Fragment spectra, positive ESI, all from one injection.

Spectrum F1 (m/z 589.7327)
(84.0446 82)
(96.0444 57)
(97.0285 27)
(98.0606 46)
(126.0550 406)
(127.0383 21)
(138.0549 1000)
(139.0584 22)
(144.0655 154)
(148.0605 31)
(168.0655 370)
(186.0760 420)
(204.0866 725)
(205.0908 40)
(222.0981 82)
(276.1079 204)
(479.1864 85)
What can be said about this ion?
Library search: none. No confident formula. Small ions: 144.0655 C6H10NO3+, 84.0446 C4H6NO+. RT = 2.5 min

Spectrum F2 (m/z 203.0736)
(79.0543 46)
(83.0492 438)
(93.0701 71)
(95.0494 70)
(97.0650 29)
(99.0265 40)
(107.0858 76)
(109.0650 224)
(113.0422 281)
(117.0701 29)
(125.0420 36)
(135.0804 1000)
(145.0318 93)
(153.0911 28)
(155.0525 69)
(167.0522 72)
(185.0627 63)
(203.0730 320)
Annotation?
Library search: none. Candidate ion formulas, none certain: C9H15O3S+, score 0.87. If C9H15O3S+: peaks explained: 185.0627 C9H13O2S+, 167.0522 C9H11OS+, 155.0525 C8H11OS+, 145.0318 C6H9O2S+, 135.0804 C9H11O+, 113.0422 C6H9S+, 109.0650 C7H9O+, 107.0858 C8H11+, 95.0494 C6H7O+, 93.0701 C7H9+, 83.0492 C5H7O+, 79.0543 C6H7+. RT = 2.6 min

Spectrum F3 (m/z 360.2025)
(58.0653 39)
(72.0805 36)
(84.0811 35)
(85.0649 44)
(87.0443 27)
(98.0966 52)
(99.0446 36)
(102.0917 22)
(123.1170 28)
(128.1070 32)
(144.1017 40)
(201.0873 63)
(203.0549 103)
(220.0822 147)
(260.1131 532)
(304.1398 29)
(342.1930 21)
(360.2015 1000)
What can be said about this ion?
Ion C17H30NO7+, likely [M+H]+ of C17H29NO7; structure open. This scan alone may not settle the call. (p = 0.84). RT = 2.6 min.
Candidates for C17H29NO7 [M+H]+, with the chance of each: 0.11 CC1(C)CC(OC(=O)CC(CC(=O)O)C(=O)O)CC(C)(C)N1CCO (in silico); 0.89 something else
Annotated peaks: 360.2015: C17H30NO7+ (precursor); 304.1398: C13H22NO7+ (C4H8 lost); 260.1131: C11H18NO6+ (C6H12O lost); 220.0822: C8H14NO6+ (C9H16O lost); 203.0549: C8H11O6+ (C9H19NO lost); 144.1017: C7H14NO2+; 128.1070: C7H14NO+; 123.1170: C9H15+; 102.0917: C5H12NO+; 99.0446: C5H7O2+; 98.0966: C6H12N+; 87.0443: C4H7O2+; 85.0649: C5H9O+; 84.0811: C5H10N+; 72.0805: C4H10N+; 58.0653: C3H8N+

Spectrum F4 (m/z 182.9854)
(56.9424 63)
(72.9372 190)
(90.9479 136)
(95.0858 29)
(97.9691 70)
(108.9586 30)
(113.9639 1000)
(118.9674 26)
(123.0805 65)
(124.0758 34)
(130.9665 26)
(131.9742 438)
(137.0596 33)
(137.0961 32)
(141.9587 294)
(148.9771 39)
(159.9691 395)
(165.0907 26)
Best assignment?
Reads as inorganic or metal-containing ion. (p = 0.80). RT = 2.6 min

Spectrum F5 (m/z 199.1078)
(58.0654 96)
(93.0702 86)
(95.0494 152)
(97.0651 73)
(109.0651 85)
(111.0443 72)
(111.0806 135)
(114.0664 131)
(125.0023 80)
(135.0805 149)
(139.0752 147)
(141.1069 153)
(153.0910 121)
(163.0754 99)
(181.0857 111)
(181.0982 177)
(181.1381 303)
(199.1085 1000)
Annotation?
Tentative composition C9H15N2O3+. (p = 0.87). RT = 2.7 min.
Candidates for C9H14N2O3 [M+H]+, with the chance of each: 0.24 Metharbital, CCC1(CC)C(=O)NC(=O)N(C)C1=O; 0.76 something else
Annotated peaks: 199.1085: C9H15N2O3+ (precursor); 181.0982: C9H13N2O2+ (H2O lost); 139.0752: C8H11O2+ (CH4N2O lost); 111.0806: C7H11O+ (C2H4N2O2 lost); 111.0443: C6H7O2+ (C3H8N2O lost); 109.0651: C7H9O+ (C2H6N2O2 lost); 97.0651: C6H9O+ (C3H6N2O2 lost); 95.0494: C6H7O+ (C3H8N2O2 lost); 93.0702: C7H9+ (C2H6N2O3 lost); 58.0654: C3H8N+ (C6H7NO3 lost)

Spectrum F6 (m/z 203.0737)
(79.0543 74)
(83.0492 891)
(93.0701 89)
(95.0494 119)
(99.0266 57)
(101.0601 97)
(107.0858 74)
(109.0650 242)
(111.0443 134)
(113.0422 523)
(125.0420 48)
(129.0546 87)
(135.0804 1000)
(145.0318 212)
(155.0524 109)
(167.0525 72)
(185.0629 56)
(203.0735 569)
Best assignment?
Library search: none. Candidate ion formulas, none certain: C9H15O3S+, score 0.86. If C9H15O3S+: fragment formulas: 185.0629 C9H13O2S+, 167.0525 C9H11OS+, 155.0524 C8H11OS+, 145.0318 C6H9O2S+, 135.0804 C9H11O+, 129.0546 C6H9O3+, 125.0420 C7H9S+, 113.0422 C6H9S+, 111.0443 C6H7O2+, 109.0650 C7H9O+, 107.0858 C8H11+, 101.0601 C5H9O2+, 99.0266 C5H7S+, 95.0494 C6H7O+, 93.0701 C7H9+, 83.0492 C5H7O+, 79.0543 C6H7+. RT = 2.8 min

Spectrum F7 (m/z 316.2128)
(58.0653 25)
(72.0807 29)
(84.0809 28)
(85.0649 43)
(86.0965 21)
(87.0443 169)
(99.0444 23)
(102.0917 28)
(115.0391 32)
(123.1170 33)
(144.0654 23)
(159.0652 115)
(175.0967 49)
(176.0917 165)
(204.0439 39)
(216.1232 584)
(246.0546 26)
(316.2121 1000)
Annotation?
Tentatively COC(=O)CCC(=O)OCCN1C(C)(C)CC(O)CC1(C)C (C16H29NO5, [M+H]+). (p = 0.62). RT = 2.8 min.
Candidates for C16H29NO5 [M+H]+, with the chance of each: 0.62 COC(=O)CCC(=O)OCCN1C(C)(C)CC(O)CC1(C)C; 0.06 C=C(CC(=O)OC)OOCCN1C(C)(C)CC(O)CC1(C)C; 0.03 COC(=O)CCC(=O)OCCN1C(C)(C)CCC(O)C1(C)C; 0.29 something else
Annotated peaks: 316.2121: C16H30NO5+ (precursor); 216.1232: C10H18NO4+ (C6H12O lost); 176.0917: C7H14NO4+ (C9H16O lost); 175.0967: C8H15O4+ (C8H15NO lost); 159.0652: C7H11O4+ (C9H19NO lost); 123.1170: C9H15+ (C7H15NO5 lost); 115.0391: C5H7O3+; 102.0917: C5H12NO+; 87.0443: C4H7O2+; 85.0649: C5H9O+; 84.0809: C5H10N+; 72.0807: C4H10N+; 58.0653: C3H8N+

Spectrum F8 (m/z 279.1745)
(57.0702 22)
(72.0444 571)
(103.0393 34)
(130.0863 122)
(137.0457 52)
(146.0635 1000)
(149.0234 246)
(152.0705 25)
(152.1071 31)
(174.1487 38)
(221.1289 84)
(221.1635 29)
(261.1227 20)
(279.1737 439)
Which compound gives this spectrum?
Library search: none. Candidate ion formulas, none certain: C12H27N2O3S+, score 0.60. The first would be C12H26N2O3S as [M+H]+. If C12H27N2O3S+: fragments: 146.0635 C6H12NOS+, 130.0863 C6H12NO2+, 72.0444 C3H6NO+. RT = 2.9 min

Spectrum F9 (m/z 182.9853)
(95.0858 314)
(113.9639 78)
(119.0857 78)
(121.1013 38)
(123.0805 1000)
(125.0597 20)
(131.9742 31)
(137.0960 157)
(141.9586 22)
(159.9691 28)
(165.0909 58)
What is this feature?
Reads as inorganic or metal-containing ion. This scan alone may not settle the call. (p = 0.78). RT = 2.9 min

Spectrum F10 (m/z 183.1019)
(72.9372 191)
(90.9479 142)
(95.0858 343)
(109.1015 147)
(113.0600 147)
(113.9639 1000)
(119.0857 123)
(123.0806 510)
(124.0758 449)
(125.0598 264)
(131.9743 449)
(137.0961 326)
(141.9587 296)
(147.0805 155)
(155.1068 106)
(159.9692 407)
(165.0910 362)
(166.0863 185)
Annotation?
Ion C10H15O3+, likely [M+H]+ of C10H14O3; structure open. Some main peaks are unassigned, so the spectrum may be mixed. RT = 3.1 min

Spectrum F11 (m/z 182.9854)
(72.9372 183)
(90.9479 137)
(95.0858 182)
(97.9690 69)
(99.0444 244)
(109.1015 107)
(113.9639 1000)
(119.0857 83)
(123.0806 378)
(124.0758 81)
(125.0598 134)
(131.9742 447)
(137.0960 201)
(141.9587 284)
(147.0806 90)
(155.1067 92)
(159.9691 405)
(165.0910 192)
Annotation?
Likely iron adduct ion: FeC5H7N2O2+. This scan alone may not settle the call. (p = 0.92). RT = 3.1 min

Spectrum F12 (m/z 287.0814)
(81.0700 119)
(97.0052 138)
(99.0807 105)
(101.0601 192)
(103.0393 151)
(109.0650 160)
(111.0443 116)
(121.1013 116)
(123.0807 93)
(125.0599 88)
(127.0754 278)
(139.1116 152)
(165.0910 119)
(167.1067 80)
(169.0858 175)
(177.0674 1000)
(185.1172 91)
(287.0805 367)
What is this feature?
Tentative composition C9H21O6P2+. This scan alone may not settle the call. (p = 0.70). RT = 3.3 min.
Candidates for C9H20O6P2 [M+H]+, with the chance of each: 0.24 CCC1(COP(C)(=O)OC)COP(C)(=O)OC1; 0.10 CCC1(COP(C)(=O)CO)COP(C)(=O)OC1; 0.04 COP1(=O)OC(C)(P(=O)(OC)OC)CC1(C)C; 0.62 something else
Annotated peaks: 287.0805: C9H21O6P2+ (precursor); 177.0674: C7H14O3P+ (C2H7O3P lost); 169.0858: C9H13O3+ (H8O3P2 lost); 139.1116: C9H15O+ (H6O5P2 lost); 127.0754: C7H11O2+ (C2H10O4P2 lost); 125.0599: C7H9O2+ (C2H12O4P2 lost); 123.0807: C8H11O+ (CH10O5P2 lost); 121.1013: C9H13+ (H8O6P2 lost); 111.0443: C6H7O2+ (C3H14O4P2 lost); 109.0650: C7H9O+ (C2H12O5P2 lost); 103.0393: C4H7O3+ (C5H14O3P2 lost); 101.0601: C5H9O2+ (C4H12O4P2 lost); 99.0807: C6H11O+ (C3H10O5P2 lost); 97.0052: CH6O3P+ (C8H15O3P lost); 81.0700: C6H9+

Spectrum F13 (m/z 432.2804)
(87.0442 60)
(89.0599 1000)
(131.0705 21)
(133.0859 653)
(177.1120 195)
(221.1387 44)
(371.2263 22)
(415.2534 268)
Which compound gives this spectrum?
[M+NH4]+ of C18H38O10, probably Nonaethylene glycol, OCCOCCOCCOCCOCCOCCOCCOCCOCCO. Likely class: Organooxygen compounds. (p = 0.88). RT = 3.3 min.
Candidates for C18H38O10 [M+NH4]+, with the chance of each: 0.88 Nonaethylene glycol, OCCOCCOCCOCCOCCOCCOCCOCCOCCO; 0.12 something else
Annotated peaks: 415.2534: C18H39O10+ (NH3 lost); 221.1387: C10H21O5+; 177.1120: C8H17O4+; 133.0859: C6H13O3+; 89.0599: C4H9O2+; 87.0442: C4H7O2+

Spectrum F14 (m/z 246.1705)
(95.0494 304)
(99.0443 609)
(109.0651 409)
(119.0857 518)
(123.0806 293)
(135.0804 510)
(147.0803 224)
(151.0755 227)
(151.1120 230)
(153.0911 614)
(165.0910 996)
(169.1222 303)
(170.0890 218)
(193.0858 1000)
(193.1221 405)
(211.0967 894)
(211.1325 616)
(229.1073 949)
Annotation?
Ion C12H24NO4+, likely [M+NH4]+ of C12H20O4; structure open. (p = 0.96). RT = 3.3 min.
Annotated peaks: 211.1325: C12H19O3+ (H2O + NH3 lost); 193.1221: C12H17O2+ (2 H2O + NH3 lost); 169.1222: C10H17O2+ (C2H7NO2 lost); 165.0910: C10H13O2+ (C2H11NO2 lost); 153.0911: C9H13O2+ (C3H11NO2 lost); 151.1120: C10H15O+ (C2H9NO3 lost); 151.0755: C9H11O2+ (C3H13NO2 lost); 147.0803: C10H11O+ (C2H13NO3 lost); 135.0804: C9H11O+ (C3H13NO3 lost); 123.0806: C8H11O+ (C4H13NO3 lost); 119.0857: C9H11+ (C3H13NO4 lost); 109.0651: C7H9O+ (C5H15NO3 lost); 99.0443: C5H7O2+ (C7H17NO2 lost); 95.0494: C6H7O+ (C6H17NO3 lost)

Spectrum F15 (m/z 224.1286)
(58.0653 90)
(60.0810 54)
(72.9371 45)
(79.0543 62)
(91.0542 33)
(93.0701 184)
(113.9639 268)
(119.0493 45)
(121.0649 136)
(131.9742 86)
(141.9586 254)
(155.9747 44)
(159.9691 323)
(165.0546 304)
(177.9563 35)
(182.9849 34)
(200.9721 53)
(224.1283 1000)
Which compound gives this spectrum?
The ion is C12H18NO3+. This scan alone may not settle the call. RT = 3.6 min

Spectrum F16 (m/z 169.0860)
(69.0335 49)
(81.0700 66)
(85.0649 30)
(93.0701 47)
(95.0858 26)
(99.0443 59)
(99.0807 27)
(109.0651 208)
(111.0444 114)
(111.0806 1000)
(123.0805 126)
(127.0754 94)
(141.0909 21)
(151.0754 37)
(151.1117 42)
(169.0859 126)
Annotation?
The ion is C9H13O3+. This scan alone may not settle the call. (p = 0.98). RT = 3.6 min.
Annotated peaks: 169.0859: C9H13O3+ (precursor); 127.0754: C7H11O2+ (C2H2O lost); 123.0805: C8H11O+ (CH2O2 lost); 111.0806: C7H11O+ (C2H2O2 lost); 111.0444: C6H7O2+ (C3H6O lost); 109.0651: C7H9O+ (C2H4O2 lost); 99.0443: C5H7O2+ (C4H6O lost); 93.0701: C7H9+ (C2H4O3 lost); 81.0700: C6H9+ (C3H4O3 lost); 69.0335: C4H5O+ (C5H8O2 lost)

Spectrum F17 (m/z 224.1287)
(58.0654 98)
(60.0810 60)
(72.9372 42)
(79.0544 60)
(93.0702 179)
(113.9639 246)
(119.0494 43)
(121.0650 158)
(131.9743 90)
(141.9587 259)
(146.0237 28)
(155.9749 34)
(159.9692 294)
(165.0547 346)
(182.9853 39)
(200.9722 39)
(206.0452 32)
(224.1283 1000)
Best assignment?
The ion is C12H18NO3+. This scan alone may not settle the call. RT = 3.8 min

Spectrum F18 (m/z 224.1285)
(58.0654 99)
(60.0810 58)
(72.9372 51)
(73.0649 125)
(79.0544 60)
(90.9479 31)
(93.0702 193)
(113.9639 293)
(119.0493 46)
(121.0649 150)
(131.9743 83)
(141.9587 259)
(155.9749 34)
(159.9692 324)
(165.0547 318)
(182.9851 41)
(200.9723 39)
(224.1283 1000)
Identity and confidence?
The ion is C12H18NO3+. RT = 4.0 min

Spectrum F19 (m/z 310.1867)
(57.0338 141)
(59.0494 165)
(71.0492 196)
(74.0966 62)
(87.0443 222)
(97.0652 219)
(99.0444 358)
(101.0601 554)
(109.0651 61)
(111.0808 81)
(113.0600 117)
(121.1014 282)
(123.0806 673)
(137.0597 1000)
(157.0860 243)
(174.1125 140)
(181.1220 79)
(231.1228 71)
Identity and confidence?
Ion C13H28NO7+, likely [M+NH4]+ of C13H24O7; structure open. (p = 0.87). RT = 4.1 min.
Annotated peaks: 231.1228: C11H19O5+ (C2H9NO2 lost); 181.1220: C11H17O2+ (C2H11NO5 lost); 174.1125: C8H16NO3+ (C5H12O4 lost); 157.0860: C8H13O3+ (C5H15NO4 lost); 137.0597: C8H9O2+ (C5H19NO5 lost); 123.0806: C8H11O+ (C5H17NO6 lost); 121.1014: C9H13+ (C4H15NO7 lost); 113.0600: C6H9O2+ (C7H19NO5 lost); 111.0808: C7H11O+ (C6H17NO6 lost); 109.0651: C7H9O+; 101.0601: C5H9O2+; 99.0444: C5H7O2+; 97.0652: C6H9O+; 87.0443: C4H7O2+; 71.0492: C4H7O+; 59.0494: C3H7O+; 57.0338: C3H5O+

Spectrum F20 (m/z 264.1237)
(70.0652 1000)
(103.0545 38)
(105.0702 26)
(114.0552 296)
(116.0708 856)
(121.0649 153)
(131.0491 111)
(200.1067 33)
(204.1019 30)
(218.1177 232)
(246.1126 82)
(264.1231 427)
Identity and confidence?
Tentatively O=C(O)C1CCCN1C(=O)C(O)Cc1ccccc1 (C14H17NO4, [M+H]+). Likely class: Carboxylic acids and derivatives. (p = 0.63). RT = 4.1 min.
Candidates for C14H17NO4 [M+H]+, with the chance of each: 0.63 O=C(O)C1CCCN1C(=O)C(O)Cc1ccccc1; 0.37 something else
Annotated peaks: 264.1231: C14H18NO4+ (precursor); 246.1126: C14H16NO3+ (H2O lost); 218.1177: C13H16NO2+ (CH2O2 lost); 131.0491: C9H7O+ (C5H11NO3 lost); 121.0649: C8H9O+ (C6H9NO3 lost); 116.0708: C5H10NO2+ (C9H8O2 lost); 114.0552: C5H8NO2+ (C9H10O2 lost); 70.0652: C4H8N+ (C10H10O4 lost)

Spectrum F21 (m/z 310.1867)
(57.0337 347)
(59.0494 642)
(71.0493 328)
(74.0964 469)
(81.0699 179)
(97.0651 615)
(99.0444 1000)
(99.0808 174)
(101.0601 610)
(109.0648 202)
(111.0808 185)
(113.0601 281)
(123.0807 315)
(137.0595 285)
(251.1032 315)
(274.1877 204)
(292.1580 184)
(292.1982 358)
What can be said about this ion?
Tentative composition C13H28NO7+. (p = 0.82). RT = 4.2 min.
Annotated peaks: 137.0595: C8H9O2+ (C5H19NO5 lost); 123.0807: C8H11O+ (C5H17NO6 lost); 113.0601: C6H9O2+ (C7H19NO5 lost); 111.0808: C7H11O+ (C6H17NO6 lost); 109.0648: C7H9O+; 101.0601: C5H9O2+; 99.0808: C6H11O+; 99.0444: C5H7O2+; 97.0651: C6H9O+; 81.0699: C6H9+; 71.0493: C4H7O+; 59.0494: C3H7O+; 57.0337: C3H5O+

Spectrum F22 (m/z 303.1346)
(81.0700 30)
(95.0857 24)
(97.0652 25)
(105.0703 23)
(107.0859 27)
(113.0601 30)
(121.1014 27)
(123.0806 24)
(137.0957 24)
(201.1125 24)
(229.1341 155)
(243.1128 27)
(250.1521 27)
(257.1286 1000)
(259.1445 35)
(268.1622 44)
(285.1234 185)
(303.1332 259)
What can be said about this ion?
Ion C16H19N2O4+, likely [M+H]+ of C16H18N2O4; structure open. (p = 0.89). RT = 4.2 min.
Candidates for C16H18N2O4 [M+H]+, with the chance of each: 0.10 C=CC1=C(C)C(=CC2=C(C)C(CCC(=O)O)C(=O)N2)NC1=O; 0.07 CCC1=C(C)C(=O)NC1=CC1=NC(=O)C(CCC(=O)O)=C1C (in silico); 0.83 something else
Annotated peaks: 303.1332: C16H19N2O4+ (precursor); 285.1234: C16H17N2O3+ (H2O lost); 257.1286: C15H17N2O2+ (CH2O2 lost); 229.1341: C14H17N2O+ (C2H2O3 lost)

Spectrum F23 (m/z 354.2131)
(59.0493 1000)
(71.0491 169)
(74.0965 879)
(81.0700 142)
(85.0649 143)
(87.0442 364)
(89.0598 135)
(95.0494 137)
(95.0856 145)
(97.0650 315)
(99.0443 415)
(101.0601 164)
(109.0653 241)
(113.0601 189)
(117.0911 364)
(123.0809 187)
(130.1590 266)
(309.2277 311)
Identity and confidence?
The ion is C15H32NO8+. This scan alone may not settle the call. (p = 0.95). RT = 4.3 min.
Annotated peaks: 123.0809: C8H11O+; 117.0911: C6H13O2+; 113.0601: C6H9O2+; 109.0653: C7H9O+; 101.0601: C5H9O2+; 99.0443: C5H7O2+; 97.0650: C6H9O+; 95.0856: C7H11+; 95.0494: C6H7O+; 89.0598: C4H9O2+; 87.0442: C4H7O2+; 85.0649: C5H9O+; 81.0700: C6H9+; 71.0491: C4H7O+; 59.0493: C3H7O+

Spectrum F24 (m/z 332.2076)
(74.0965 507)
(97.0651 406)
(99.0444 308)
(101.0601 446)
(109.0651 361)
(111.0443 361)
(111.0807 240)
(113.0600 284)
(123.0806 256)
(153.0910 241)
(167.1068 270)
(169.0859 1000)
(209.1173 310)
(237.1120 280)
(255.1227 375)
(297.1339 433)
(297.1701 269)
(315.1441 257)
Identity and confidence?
The ion is C16H30NO6+. This scan alone may not settle the call. (p = 0.90). RT = 4.5 min.
Annotated peaks: 297.1701: C16H25O5+ (H2O + NH3 lost); 255.1227: C13H19O5+ (C3H11NO lost); 237.1120: C13H17O4+ (C3H13NO2 lost); 169.0859: C9H13O3+ (C7H17NO3 lost); 167.1068: C10H15O2+ (C6H15NO4 lost); 153.0910: C9H13O2+ (C7H17NO4 lost); 123.0806: C8H11O+; 113.0600: C6H9O2+; 111.0807: C7H11O+; 111.0443: C6H7O2+; 109.0651: C7H9O+; 101.0601: C5H9O2+; 99.0444: C5H7O2+; 97.0651: C6H9O+

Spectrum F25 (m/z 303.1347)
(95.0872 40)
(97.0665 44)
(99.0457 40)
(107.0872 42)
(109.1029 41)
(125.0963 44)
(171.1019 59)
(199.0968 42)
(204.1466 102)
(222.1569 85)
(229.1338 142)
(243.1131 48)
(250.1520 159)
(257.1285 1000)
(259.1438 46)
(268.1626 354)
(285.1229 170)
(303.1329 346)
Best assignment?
Tentative composition C16H19N2O4+. This spectrum alone may not be enough to confirm it. (p = 0.61). RT = 4.5 min.
Annotated peaks: 303.1329: C16H19N2O4+ (precursor); 285.1229: C16H17N2O3+ (H2O lost); 259.1438: C15H19N2O2+ (CO2 lost); 257.1285: C15H17N2O2+ (CH2O2 lost); 243.1131: C14H15N2O2+ (C2H4O2 lost); 229.1338: C14H17N2O+ (C2H2O3 lost); 199.0968: C10H15O4+ (C6H4N2 lost); 171.1019: C9H15O3+ (C7H4N2O lost); 125.0963: C8H13O+ (C8H6N2O3 lost)

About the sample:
Study organism: Cyanobacteria
Mass spectrometer: Q Exactive
Study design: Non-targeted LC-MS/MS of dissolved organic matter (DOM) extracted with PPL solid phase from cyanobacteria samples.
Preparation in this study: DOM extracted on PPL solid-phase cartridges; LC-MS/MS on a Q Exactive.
Extract: PPL solid phase extraction
Material: dissolved organic matter PPL extract
Study: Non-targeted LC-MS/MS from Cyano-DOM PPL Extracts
